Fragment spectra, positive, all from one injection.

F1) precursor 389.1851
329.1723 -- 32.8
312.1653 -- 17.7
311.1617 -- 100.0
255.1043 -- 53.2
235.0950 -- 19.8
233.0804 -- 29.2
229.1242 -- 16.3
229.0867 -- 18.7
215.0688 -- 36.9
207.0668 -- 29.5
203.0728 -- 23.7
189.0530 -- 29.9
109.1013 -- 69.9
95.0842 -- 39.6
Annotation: Reads as metal adduct ion. Estimated probability 0.50. RT 12.4 min.

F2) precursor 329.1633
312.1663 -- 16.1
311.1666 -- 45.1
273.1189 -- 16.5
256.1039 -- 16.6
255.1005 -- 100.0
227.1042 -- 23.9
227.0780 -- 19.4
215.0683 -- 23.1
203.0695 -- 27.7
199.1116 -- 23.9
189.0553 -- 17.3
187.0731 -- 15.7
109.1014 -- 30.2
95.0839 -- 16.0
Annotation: Reads as metal adduct ion. Estimated probability 0.57. RT 12.4 min.

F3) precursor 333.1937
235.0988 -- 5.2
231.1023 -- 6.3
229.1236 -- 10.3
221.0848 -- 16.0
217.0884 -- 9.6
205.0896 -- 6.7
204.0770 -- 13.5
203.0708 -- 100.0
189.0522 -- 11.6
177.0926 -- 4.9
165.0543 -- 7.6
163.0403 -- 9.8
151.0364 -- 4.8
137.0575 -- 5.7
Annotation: Reads as metal adduct ion. Estimated probability 0.58. RT 14.4 min.

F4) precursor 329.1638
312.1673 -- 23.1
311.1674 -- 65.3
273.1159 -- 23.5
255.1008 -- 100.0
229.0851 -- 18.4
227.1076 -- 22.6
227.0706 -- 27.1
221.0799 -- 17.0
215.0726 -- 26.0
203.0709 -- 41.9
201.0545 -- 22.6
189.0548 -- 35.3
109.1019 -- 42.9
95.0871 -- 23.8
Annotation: Reads as metal adduct ion. Estimated probability 0.57. RT 15.7 min.

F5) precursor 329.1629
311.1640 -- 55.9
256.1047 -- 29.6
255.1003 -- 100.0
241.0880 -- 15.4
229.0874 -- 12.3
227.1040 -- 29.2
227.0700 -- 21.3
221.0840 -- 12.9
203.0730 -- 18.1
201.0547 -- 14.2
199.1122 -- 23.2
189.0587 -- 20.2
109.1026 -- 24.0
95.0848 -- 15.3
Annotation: Reads as metal adduct ion. Estimated probability 0.57. RT 15.5 min.

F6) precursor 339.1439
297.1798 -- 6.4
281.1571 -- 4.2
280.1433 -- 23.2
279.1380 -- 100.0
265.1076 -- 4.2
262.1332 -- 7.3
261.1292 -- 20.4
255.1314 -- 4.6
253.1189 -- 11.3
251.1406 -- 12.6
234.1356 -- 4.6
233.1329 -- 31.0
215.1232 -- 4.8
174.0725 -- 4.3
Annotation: Probably not a sample metabolite as such: calcium adduct ion, CaC16H27O5+. Estimated probability 0.61. RT 14.5 min.

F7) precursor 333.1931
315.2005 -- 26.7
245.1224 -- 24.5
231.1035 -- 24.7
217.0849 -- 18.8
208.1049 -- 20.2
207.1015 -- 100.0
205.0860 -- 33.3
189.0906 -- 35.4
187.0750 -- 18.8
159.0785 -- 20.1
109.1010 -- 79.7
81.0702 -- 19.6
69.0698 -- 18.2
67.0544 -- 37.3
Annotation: Probably not a sample metabolite as such: calcium adduct ion, CaC15H33O5+. Estimated probability 0.53. RT 12.9 min.

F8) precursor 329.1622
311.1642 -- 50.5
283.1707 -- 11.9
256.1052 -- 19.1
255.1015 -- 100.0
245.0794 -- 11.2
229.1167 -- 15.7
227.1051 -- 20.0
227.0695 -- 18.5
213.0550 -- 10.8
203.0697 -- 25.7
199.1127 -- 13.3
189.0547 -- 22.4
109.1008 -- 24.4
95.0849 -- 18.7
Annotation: Reads as metal adduct ion. Estimated probability 0.57. RT 15.5 min.

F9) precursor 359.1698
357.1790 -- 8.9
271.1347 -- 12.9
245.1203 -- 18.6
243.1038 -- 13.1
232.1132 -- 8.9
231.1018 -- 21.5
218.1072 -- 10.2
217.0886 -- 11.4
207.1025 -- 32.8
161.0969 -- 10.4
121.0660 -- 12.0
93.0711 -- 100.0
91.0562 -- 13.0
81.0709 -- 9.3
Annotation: Probably not a sample metabolite as such: calcium adduct ion, CaC17H32O3Cl+. Estimated probability 0.51. RT 13.7 min.

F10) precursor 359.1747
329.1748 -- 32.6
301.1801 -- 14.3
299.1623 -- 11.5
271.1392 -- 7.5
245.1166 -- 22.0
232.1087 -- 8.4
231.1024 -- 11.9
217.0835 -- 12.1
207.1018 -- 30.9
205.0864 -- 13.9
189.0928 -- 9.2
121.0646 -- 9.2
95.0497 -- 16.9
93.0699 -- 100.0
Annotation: Reads as metal adduct ion. Estimated probability 0.53. RT 14.5 min.

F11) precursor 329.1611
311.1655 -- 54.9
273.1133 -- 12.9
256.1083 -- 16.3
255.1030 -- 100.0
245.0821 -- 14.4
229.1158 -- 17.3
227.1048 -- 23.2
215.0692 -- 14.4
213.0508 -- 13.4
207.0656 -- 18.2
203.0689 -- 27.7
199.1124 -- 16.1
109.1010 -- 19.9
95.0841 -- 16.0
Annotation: Reads as metal adduct ion. Estimated probability 0.57. RT 15.5 min.

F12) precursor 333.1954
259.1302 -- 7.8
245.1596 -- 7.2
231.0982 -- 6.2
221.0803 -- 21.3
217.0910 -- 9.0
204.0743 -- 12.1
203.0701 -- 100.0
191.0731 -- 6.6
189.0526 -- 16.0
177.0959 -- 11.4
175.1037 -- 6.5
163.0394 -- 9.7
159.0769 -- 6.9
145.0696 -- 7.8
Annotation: Reads as metal adduct ion. Estimated probability 0.58. RT 14.4 min.

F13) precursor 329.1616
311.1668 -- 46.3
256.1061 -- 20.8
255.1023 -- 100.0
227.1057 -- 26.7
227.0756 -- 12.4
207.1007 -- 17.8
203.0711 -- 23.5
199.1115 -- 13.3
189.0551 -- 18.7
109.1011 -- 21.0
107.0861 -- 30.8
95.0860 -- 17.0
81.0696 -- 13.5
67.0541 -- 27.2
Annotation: Reads as metal adduct ion. Estimated probability 0.57. RT 12.1 min.

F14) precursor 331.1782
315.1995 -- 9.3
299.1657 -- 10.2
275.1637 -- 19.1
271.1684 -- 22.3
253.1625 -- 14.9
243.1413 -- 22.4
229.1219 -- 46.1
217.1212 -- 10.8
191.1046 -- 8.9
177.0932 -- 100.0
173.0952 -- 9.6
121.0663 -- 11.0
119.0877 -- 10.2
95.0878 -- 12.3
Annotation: Probably not a sample metabolite as such: calcium adduct ion, CaC15H31O5+. Estimated probability 0.50. RT 14.2 min.

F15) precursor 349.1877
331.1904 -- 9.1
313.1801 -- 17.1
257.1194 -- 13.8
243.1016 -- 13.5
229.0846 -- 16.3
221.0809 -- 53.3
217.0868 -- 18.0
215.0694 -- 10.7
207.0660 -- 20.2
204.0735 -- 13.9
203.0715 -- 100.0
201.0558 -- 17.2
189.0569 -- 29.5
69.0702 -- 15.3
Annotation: Best ion formula, uncertain: C17H25N4O4+. This spectrum alone may not be enough to confirm it. Estimated probability 0.60. RT 14.0 min.

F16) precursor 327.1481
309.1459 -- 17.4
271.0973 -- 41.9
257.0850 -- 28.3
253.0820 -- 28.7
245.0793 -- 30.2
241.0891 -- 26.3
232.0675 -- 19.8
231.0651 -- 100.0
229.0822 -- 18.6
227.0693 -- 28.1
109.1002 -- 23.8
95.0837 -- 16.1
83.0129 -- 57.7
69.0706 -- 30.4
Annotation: Reads as metal adduct ion. Estimated probability 0.57. RT 14.4 min.

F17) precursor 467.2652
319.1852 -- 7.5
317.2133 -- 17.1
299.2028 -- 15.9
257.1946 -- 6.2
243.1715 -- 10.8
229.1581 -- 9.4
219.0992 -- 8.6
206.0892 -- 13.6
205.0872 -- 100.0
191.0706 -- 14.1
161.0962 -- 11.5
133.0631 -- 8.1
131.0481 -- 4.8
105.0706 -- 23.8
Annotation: Best ion formula, uncertain: C25H39O8+. This ion alone may not settle the call. Estimated probability 0.51. RT 19.0 min.

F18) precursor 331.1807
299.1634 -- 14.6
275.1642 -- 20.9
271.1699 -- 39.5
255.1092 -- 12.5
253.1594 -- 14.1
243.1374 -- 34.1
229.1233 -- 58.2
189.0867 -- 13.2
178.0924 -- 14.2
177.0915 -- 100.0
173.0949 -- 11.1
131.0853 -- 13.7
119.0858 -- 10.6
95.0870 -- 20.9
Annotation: Probably not a sample metabolite as such: calcium adduct ion, CaC15H31O5+. Estimated probability 0.50. RT 14.3 min.

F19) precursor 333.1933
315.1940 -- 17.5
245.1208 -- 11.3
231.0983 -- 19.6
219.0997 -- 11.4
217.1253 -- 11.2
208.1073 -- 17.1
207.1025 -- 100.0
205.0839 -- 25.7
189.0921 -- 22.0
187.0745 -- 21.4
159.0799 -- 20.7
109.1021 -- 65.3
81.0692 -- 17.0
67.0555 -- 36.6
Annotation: Probably not a sample metabolite as such: calcium adduct ion, CaC15H33O5+. Estimated probability 0.53. RT 12.9 min.

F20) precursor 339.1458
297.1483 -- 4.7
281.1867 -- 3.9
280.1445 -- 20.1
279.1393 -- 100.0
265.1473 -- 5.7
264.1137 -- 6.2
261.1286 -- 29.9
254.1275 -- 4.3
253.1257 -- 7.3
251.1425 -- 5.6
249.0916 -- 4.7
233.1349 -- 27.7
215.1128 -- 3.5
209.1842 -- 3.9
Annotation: Probably not a sample metabolite as such: calcium adduct ion, CaC16H27O5+. Estimated probability 0.61. RT 14.5 min.

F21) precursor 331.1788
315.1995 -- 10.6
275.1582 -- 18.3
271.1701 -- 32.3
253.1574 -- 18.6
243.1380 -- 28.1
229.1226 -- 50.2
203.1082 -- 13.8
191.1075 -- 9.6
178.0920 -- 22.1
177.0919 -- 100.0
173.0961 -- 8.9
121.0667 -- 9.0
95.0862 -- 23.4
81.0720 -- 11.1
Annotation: Probably not a sample metabolite as such: calcium adduct ion, CaC15H31O5+. Estimated probability 0.50. RT 14.2 min.

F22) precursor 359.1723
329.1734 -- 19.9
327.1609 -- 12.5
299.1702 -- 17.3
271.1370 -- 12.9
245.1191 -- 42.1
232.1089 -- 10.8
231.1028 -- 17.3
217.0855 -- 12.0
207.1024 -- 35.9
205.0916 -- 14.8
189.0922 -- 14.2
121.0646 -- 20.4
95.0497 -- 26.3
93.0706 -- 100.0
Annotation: Probably not a sample metabolite as such: calcium adduct ion, CaC17H32O3Cl+. Estimated probability 0.51. RT 14.6 min.

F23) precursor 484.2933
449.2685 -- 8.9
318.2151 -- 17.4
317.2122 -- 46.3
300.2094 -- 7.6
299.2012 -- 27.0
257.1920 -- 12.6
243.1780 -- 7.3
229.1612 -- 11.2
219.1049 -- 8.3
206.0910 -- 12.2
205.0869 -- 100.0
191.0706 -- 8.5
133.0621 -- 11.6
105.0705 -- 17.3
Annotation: Fragment formulas: 317.2122 C20H29O3+, 257.1920 C18H25O+, 205.0869 C12H13O3+, 191.0706 C11H11O3+, 105.0705 C8H9+. Best ion formula, uncertain: C25H42NO8+. Estimated probability 0.51. RT 19.1 min.

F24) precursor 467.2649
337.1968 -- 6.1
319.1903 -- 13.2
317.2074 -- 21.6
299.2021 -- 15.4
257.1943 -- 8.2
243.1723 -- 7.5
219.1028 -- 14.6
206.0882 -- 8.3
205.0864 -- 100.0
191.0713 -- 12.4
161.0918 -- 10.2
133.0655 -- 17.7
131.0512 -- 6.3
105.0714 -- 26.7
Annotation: Best ion formula, uncertain: C25H39O8+. This ion alone may not settle the call. Estimated probability 0.52. RT 19.0 min.

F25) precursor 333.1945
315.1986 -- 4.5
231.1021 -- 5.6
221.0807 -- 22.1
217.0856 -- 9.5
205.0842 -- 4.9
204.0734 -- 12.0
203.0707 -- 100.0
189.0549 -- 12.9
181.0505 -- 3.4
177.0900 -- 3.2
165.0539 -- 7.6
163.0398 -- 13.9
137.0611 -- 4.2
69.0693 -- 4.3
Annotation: Reads as metal adduct ion. Estimated probability 0.58. RT 14.4 min.

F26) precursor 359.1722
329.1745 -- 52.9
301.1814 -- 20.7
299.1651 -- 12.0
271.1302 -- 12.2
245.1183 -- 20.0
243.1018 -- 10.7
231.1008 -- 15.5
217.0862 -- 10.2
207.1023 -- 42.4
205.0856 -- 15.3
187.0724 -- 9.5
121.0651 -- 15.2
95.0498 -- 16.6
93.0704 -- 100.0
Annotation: Reads as metal adduct ion. Estimated probability 0.53. RT 14.5 min.

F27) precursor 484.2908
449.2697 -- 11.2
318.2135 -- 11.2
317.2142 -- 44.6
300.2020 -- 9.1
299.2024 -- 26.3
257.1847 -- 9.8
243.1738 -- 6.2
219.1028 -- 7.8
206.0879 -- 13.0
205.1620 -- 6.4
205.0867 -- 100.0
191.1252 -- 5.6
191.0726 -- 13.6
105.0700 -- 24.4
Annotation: Assigned ions: 243.1738 C17H23O+, 219.1028 C13H15O3+, 205.0867 C12H13O3+, 105.0700 C8H9+. Best ion formula, uncertain: C25H42NO8+. Estimated probability 0.51. RT 19.1 min.

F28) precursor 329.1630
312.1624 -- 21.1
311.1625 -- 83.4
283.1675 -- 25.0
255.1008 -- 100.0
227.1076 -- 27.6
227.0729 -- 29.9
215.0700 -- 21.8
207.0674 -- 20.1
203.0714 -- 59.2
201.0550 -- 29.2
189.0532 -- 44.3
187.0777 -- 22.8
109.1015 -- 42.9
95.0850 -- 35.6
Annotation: Reads as metal adduct ion. Estimated probability 0.57. RT 15.7 min.

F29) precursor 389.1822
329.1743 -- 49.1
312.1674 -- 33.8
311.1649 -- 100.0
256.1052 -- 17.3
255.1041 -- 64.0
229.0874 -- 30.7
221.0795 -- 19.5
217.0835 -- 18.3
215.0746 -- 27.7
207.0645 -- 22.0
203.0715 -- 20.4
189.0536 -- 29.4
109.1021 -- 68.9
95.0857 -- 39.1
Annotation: Reads as metal adduct ion. Estimated probability 0.50. RT 12.4 min.

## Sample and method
Organism or sample type: Eremophila decipiens
Instrument: micrOTOF-Q II
Preparation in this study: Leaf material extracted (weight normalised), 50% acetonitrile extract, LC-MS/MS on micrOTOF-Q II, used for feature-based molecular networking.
Sample: setting: eremean; phylogenetic clade: h14; material: leaf extract
Study: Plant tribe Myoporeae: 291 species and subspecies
